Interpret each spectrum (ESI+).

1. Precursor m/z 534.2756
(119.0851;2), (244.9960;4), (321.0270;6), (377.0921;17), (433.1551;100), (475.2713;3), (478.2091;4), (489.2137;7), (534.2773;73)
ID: Ranked ion formulas (unconfirmed): C29H41KN3O4+, score 0.51. The first would be C29H41N3O4 as [M+K]+. Under C29H41KN3O4+: main product ions: 489.2137 C27H34KN2O4+, 433.1551 C23H26KN2O4+, 377.0921 C19H18KN2O4+, 321.0270 C15H10KN2O4+. RT = 2.1 min

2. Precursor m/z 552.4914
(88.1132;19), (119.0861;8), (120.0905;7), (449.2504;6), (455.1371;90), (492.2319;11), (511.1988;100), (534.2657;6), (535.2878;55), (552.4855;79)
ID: Fragments with one fitting formula: 119.0861 C9H11+, 88.1132 C5H14N+. RT = 2.1 min

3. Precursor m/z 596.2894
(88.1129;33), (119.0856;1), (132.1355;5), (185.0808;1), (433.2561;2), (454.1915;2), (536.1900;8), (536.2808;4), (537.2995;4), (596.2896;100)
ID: Fragments with one fitting formula: 88.1129 C5H14N+. Ranked ion formulas (unconfirmed): C28H47NNaO9S+, score 0.09. RT = 2.1 min

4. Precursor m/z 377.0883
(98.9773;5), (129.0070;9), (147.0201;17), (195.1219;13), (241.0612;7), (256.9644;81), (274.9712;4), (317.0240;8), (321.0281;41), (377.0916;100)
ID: Likely iron adduct ion: FeC17H23NO5+. RT = 2.1 min

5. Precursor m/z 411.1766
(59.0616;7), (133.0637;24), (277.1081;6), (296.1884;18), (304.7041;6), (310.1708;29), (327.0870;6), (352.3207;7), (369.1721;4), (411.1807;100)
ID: Fragments with one fitting formula: 59.0616 C2H7N2+. RT = 2.1 min

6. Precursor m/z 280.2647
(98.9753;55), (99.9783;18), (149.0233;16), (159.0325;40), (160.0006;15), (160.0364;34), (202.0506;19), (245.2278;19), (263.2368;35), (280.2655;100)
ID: Tentative composition C18H34NO+. RT = 2.1 min

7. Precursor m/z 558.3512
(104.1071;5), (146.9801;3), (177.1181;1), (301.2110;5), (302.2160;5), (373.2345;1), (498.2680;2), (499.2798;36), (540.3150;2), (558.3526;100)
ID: Tentatively the lipid LPC 19:1 (C27H54NO7P, [M+Na]+). RT = 2.1 min.
Assigned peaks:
- 558.3526: C27H54NNaO7P+ precursor
- 499.2798: C24H45NaO7P+
- 104.1071: C5H14NO+

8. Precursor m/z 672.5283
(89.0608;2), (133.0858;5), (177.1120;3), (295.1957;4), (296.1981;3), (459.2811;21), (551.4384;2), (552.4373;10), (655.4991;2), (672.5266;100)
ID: Ion C34H74NO11+, likely [M+NH4]+ of C34H70O11; structure open. Class: Organooxygen compounds. RT = 2.2 min.
Assigned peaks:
- 672.5266: C34H74NO11+ precursor
- 655.4991: C34H71O11+
- 552.4373: C33H60O6+•
- 459.2811: C20H43O11+
- 296.1981: C17H28O4+•
- 177.1120: C8H17O4+
- 133.0858: C6H13O3+
- 89.0608: C4H9O2+
Structure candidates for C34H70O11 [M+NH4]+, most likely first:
- CCCCCCCCCCCCCCOCCOCCOCCOCCOCCOCCOCCOCCOCCOCCO, p=35%
- CCCCCCCCCCCCC(C)OCCOCCOCCOCCOCCOCCOCCOCCOCCOCCO (in silico), p=5%
- none of these, p=60%

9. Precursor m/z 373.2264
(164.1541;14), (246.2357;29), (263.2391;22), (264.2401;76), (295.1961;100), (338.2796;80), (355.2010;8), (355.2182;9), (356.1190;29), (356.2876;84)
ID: No confident match or formula. RT = 2.2 min

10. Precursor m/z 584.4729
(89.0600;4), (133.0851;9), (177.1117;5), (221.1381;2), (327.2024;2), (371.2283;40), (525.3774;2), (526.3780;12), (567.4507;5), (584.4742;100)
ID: Tentatively CCCCCCCCCCCCCCOCCOCCOCCOCCOCCOCCOCCOCCO or a related isomer (C30H62O9, [M+NH4]+). Class: Organooxygen compounds. RT = 2.2 min.
Assigned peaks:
- 584.4742: C30H66NO9+ precursor
- 371.2283: C16H35O9+
- 327.2024: C14H31O8+
- 177.1117: C8H17O4+
- 133.0851: C6H13O3+
- 89.0600: C4H9O2+
Structure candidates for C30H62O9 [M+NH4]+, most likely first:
- CCCCCCCCCCCCCCOCCOCCOCCOCCOCCOCCOCCOCCO, p=39%
- CCCCCCCCCCCCC(C)OCCOCCOCCOCCOCCOCCOCCOCCO (in silico), p=5%
- none of these, p=56%

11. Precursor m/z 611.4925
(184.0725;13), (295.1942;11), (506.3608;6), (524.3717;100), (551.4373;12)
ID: Ranked ion formulas (unconfirmed): C35H68N2O4P+, score 0.09. RT = 2.2 min

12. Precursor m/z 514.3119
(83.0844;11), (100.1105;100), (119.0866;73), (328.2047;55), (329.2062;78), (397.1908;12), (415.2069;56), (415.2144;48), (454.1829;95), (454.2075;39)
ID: Fragments with one fitting formula: 119.0866 C9H11+, 83.0844 C6H11+. RT = 2.3 min

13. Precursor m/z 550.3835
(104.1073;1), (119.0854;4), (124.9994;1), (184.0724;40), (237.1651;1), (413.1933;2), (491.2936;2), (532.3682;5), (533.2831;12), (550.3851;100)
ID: Probably LPC 20:1, C28H56NO7P, as [M+H]+. RT = 2.3 min.
Assigned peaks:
- 550.3851: C28H57NO7P+ precursor
- 184.0724: C5H15NO4P+
- 119.0854: C9H11+

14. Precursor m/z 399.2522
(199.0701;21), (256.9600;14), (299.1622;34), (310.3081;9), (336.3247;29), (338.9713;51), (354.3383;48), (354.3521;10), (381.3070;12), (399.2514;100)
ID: Tentative composition C18H40O7P+. RT = 2.6 min

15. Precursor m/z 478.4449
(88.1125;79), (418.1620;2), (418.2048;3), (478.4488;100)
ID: Fragments with one fitting formula: 88.1125 C5H14N+. Ranked ion formulas (unconfirmed): C34H56N+, score 0.24. RT = 2.6 min

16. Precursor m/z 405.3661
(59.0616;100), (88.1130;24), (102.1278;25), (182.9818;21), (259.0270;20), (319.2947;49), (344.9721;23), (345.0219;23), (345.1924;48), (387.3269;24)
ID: Fragments with one fitting formula: 102.1278 C6H16N+, 88.1130 C5H14N+. RT = 2.8 min

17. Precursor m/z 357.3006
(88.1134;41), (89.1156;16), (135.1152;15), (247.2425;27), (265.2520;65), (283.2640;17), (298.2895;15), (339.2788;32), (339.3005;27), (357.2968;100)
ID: Ion C21H41O4+, likely [M+H]+ of C21H40O4; structure open. RT = 2.8 min

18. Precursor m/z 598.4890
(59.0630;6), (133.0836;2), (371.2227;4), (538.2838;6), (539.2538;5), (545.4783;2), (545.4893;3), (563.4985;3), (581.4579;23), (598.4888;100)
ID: Mass differences fit NH3 to 581.4579. RT = 2.9 min

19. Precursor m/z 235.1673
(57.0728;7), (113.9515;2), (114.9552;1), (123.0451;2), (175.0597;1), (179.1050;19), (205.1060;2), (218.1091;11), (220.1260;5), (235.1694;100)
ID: Mass differences fit C4H8 to 179.1050. RT = 2.9 min

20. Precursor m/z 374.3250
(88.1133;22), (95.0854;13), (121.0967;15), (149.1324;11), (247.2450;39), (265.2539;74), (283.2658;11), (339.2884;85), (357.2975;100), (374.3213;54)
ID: Mass differences fit NH3 to 357.2975, H2O + NH3 to 339.2884. Ranked ion formulas (unconfirmed): C21H44NO4+, score 0.70. Under C21H44NO4+: main product ions: 357.2975 C21H41O4+, 339.2884 C21H39O3+, 265.2539 C18H33O+, 149.1324 C11H17+, 95.0854 C7H11+. RT = 2.9 min

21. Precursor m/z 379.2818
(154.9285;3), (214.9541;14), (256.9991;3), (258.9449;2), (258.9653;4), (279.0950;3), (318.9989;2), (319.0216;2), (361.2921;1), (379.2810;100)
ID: Tentative composition C21H40NaO4+. This ion alone may not settle the call. RT = 2.9 min

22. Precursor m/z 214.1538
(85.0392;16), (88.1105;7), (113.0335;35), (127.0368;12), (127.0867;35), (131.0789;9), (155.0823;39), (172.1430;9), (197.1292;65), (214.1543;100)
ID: Tentative composition C10H20N3O2+. RT = 3.0 min.
Assigned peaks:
- 214.1543: C10H20N3O2+ precursor
- 197.1292: C10H17N2O2+
- 155.0823: C7H11N2O2+
- 127.0867: C6H11N2O+
- 113.0335: C4H5N2O2+
- 85.0392: C3H5N2O+

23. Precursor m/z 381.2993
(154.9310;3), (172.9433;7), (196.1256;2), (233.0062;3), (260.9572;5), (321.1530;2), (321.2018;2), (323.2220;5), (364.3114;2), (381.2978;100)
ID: Tentative composition C21H42NaO4+. This ion alone may not settle the call. RT = 3.0 min

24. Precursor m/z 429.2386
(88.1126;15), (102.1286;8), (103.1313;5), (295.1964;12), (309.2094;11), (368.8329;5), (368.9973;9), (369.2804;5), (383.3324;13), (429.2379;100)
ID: Fragments with one fitting formula: 102.1286 C6H16N+, 88.1126 C5H14N+. RT = 3.0 min

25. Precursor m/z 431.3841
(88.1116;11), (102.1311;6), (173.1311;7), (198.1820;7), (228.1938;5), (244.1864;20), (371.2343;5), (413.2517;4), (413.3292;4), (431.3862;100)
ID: Fragments with one fitting formula: 88.1116 C5H14N+. RT = 3.0 min

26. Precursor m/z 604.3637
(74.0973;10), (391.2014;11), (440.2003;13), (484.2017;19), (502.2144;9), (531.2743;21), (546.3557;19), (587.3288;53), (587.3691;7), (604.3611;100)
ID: Fragments with one fitting formula: 74.0973 C4H12N+. RT = 3.0 min

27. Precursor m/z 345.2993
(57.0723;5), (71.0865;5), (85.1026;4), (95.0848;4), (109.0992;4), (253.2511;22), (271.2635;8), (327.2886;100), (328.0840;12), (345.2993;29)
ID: Tentatively the lipid MG 17:0 (C20H40O4, [M+H]+). RT = 3.1 min.
Assigned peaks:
- 345.2993: C20H41O4+ precursor
- 327.2886: C20H39O3+
- 271.2635: C17H35O2+
- 253.2511: C17H33O+
- 71.0865: C5H11+

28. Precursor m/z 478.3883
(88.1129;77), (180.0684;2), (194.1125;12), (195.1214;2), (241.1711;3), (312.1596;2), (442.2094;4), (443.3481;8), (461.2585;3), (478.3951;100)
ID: Mass differences fit H2O + NH3 to 443.3481. Fragments with one fitting formula: 88.1129 C5H14N+. RT = 3.1 min

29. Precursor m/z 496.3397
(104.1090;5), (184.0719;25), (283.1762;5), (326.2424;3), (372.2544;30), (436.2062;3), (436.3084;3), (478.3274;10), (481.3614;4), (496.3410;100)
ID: Ion formula C24H51NO7P+; adduct and structure open. This scan alone may not settle the call. RT = 3.1 min

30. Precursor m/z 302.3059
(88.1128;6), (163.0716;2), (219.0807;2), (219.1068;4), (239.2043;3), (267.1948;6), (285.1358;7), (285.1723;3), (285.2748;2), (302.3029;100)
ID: Tentative composition C18H40NO2+. RT = 3.1 min

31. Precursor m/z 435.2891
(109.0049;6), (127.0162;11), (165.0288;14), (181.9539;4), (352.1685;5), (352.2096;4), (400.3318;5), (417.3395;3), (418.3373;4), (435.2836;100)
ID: Tentative composition C22H44O6P+. This ion alone may not settle the call. RT = 3.1 min

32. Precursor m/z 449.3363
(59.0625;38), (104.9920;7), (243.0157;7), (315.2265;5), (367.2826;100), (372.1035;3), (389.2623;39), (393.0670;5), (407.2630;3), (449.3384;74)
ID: Tentative composition C26H45N2O4+. This ion alone may not settle the call. RT = 3.2 min.
Assigned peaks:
- 449.3384: C26H45N2O4+ precursor
- 367.2826: C22H39O4+
- 315.2265: C16H31N2O4+

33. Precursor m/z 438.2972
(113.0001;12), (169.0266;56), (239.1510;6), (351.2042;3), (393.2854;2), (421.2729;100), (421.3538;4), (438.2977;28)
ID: Ranked ion formulas (unconfirmed): C21H45NO6P+, score 0.30. RT = 3.3 min

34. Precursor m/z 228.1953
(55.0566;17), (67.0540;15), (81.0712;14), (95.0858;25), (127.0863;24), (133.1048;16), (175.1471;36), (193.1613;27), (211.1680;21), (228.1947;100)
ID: Ion formula C13H26NO2+; adduct and structure open. RT = 3.3 min

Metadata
Sample origin: Rattus norvegicus
Time: 106 week of age
Method: RP LC-QTOF
Material: plasma
Treatment: 8 weeks exercise training
Strain: high responder to training (HRT)
Sex: Female
Project: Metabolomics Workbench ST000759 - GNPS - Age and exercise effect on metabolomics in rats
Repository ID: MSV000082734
